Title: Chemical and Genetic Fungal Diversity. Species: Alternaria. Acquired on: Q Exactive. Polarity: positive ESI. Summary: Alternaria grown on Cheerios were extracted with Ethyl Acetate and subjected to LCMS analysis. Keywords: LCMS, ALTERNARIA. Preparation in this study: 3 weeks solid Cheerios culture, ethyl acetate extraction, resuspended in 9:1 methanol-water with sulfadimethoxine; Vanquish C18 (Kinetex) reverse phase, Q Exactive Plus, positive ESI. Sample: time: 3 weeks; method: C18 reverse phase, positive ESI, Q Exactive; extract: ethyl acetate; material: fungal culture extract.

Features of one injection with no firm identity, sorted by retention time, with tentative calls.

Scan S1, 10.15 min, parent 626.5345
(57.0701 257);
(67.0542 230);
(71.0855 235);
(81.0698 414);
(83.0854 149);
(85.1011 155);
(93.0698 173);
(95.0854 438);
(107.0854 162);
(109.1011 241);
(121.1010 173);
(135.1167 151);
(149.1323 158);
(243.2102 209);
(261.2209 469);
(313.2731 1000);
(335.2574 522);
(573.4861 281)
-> Ion formula probably C37H72NO6+.
Peak assignments: m/z 57.0701 C4H9+ | m/z 67.0542 C5H7+ | m/z 71.0855 C5H11+ | m/z 81.0698 C6H9+ | m/z 83.0854 C6H11+ | m/z 85.1011 C6H13+ | m/z 93.0698 C7H9+ | m/z 95.0854 C7H11+ | m/z 107.0854 C8H11+ | m/z 109.1011 C8H13+ | m/z 135.1167 C10H15+ | m/z 149.1323 C11H17+ | m/z 243.2102 C18H27+ | m/z 261.2209 C18H29O+ | m/z 313.2731 C19H37O3+ | m/z 335.2574 C21H35O3+ | m/z 573.4861 C37H65O4+

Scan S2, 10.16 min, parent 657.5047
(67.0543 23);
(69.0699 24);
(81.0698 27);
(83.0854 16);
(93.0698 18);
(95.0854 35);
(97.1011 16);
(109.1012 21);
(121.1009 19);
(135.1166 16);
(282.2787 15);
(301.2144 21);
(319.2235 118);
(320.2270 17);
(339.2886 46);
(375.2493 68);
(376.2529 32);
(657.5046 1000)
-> Ion formula probably C39H70NaO6+.
Peak assignments: m/z 67.0543 C5H7+ | m/z 69.0699 C5H9+ | m/z 81.0698 C6H9+ | m/z 83.0854 C6H11+ | m/z 93.0698 C7H9+ | m/z 95.0854 C7H11+ | m/z 97.1011 C7H13+ | m/z 109.1012 C8H13+ | m/z 135.1166 C10H15+ | m/z 301.2144 C18H30NaO2+ | m/z 319.2235 C18H32NaO3+ | m/z 339.2886 C21H39O3+ | m/z 375.2493 C21H36NaO4+ | m/z 657.5046 precursor

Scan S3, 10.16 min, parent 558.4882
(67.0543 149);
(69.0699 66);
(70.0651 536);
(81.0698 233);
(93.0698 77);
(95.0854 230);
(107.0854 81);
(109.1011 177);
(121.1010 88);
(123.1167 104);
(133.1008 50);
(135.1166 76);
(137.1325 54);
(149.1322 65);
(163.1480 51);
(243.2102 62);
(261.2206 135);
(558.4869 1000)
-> Tentative formulas, best first: C36H64NO3+ (score 0.74, explains 100%). Under C36H64NO3+: fragment formulas: 261.2206 C18H29O+, 243.2102 C18H27+, 163.1480 C12H19+, 149.1322 C11H17+, 137.1325 C10H17+, 135.1166 C10H15+, 133.1008 C10H13+, 123.1167 C9H15+, 109.1011 C8H13+, 107.0854 C8H11+, 95.0854 C7H11+, 93.0698 C7H9+, 81.0698 C6H9+, 70.0651 C4H8N+, 69.0699 C5H9+, 67.0543 C5H7+.

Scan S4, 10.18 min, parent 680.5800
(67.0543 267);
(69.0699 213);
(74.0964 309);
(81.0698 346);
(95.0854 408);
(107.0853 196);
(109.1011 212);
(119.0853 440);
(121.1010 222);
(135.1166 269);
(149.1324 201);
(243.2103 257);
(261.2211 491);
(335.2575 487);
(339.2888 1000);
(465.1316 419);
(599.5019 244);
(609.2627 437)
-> Ion formula probably C41H78NO6+. A better scan would help confirm this. (p = 0.84).
Peak assignments: m/z 67.0543 C5H7+ | m/z 69.0699 C5H9+ | m/z 81.0698 C6H9+ | m/z 95.0854 C7H11+ | m/z 107.0853 C8H11+ | m/z 109.1011 C8H13+ | m/z 119.0853 C9H11+ | m/z 135.1166 C10H15+ | m/z 149.1324 C11H17+ | m/z 243.2103 C18H27+ | m/z 261.2211 C18H29O+ | m/z 335.2575 C21H35O3+ | m/z 339.2888 C21H39O3+ | m/z 599.5019 C39H67O4+

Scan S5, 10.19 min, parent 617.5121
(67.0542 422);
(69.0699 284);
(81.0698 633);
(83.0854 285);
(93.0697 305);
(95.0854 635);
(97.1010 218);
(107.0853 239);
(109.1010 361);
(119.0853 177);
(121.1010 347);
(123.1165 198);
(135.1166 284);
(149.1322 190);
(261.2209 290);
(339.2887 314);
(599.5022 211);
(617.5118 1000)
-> Ion formula probably C39H69O5+. (p = 0.70).
Peak assignments: m/z 67.0542 C5H7+ | m/z 69.0699 C5H9+ | m/z 81.0698 C6H9+ | m/z 83.0854 C6H11+ | m/z 93.0697 C7H9+ | m/z 95.0854 C7H11+ | m/z 97.1010 C7H13+ | m/z 107.0853 C8H11+ | m/z 109.1010 C8H13+ | m/z 119.0853 C9H11+ | m/z 123.1165 C9H15+ | m/z 135.1166 C10H15+ | m/z 149.1322 C11H17+ | m/z 261.2209 C18H29O+ | m/z 339.2887 C21H39O3+ | m/z 599.5022 C39H67O4+ | m/z 617.5118 precursor

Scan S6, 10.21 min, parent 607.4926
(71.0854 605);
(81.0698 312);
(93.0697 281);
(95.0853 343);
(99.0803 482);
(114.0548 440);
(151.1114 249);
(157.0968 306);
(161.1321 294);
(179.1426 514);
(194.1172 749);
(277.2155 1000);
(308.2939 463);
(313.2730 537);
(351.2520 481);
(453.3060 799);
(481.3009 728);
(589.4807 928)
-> Ion formula probably C37H67O6+.
Peak assignments: m/z 71.0854 C5H11+ | m/z 81.0698 C6H9+ | m/z 93.0697 C7H9+ | m/z 95.0853 C7H11+ | m/z 99.0803 C6H11O+ | m/z 151.1114 C10H15O+ | m/z 161.1321 C12H17+ | m/z 179.1426 C12H19O+ | m/z 277.2155 C18H29O2+ | m/z 313.2730 C19H37O3+ | m/z 351.2520 C21H35O4+ | m/z 589.4807 C37H65O5+

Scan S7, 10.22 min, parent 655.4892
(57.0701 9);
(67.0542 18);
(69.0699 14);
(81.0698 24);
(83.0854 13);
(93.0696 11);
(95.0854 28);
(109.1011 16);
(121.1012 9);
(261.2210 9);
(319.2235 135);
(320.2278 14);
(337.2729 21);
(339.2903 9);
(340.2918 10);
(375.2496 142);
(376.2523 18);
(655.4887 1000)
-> Ion formula probably C39H68NaO6+.
Peak assignments: m/z 57.0701 C4H9+ | m/z 67.0542 C5H7+ | m/z 69.0699 C5H9+ | m/z 81.0698 C6H9+ | m/z 83.0854 C6H11+ | m/z 93.0696 C7H9+ | m/z 95.0854 C7H11+ | m/z 109.1011 C8H13+ | m/z 261.2210 C18H29O+ | m/z 319.2235 C18H32NaO3+ | m/z 337.2729 C21H37O3+ | m/z 375.2496 C21H36NaO4+ | m/z 655.4887 precursor

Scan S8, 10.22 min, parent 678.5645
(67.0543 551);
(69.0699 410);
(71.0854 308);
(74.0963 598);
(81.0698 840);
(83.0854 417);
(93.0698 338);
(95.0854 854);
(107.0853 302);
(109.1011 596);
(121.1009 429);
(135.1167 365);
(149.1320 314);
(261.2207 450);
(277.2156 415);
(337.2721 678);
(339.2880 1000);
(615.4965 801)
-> Ion formula probably C41H76NO6+. (p = 0.78).
Peak assignments: m/z 67.0543 C5H7+ | m/z 69.0699 C5H9+ | m/z 71.0854 C5H11+ | m/z 81.0698 C6H9+ | m/z 83.0854 C6H11+ | m/z 93.0698 C7H9+ | m/z 95.0854 C7H11+ | m/z 107.0853 C8H11+ | m/z 109.1011 C8H13+ | m/z 135.1167 C10H15+ | m/z 149.1320 C11H17+ | m/z 261.2207 C18H29O+ | m/z 277.2156 C18H29O2+ | m/z 337.2721 C21H37O3+ | m/z 339.2880 C21H39O3+ | m/z 615.4965 C39H67O5+
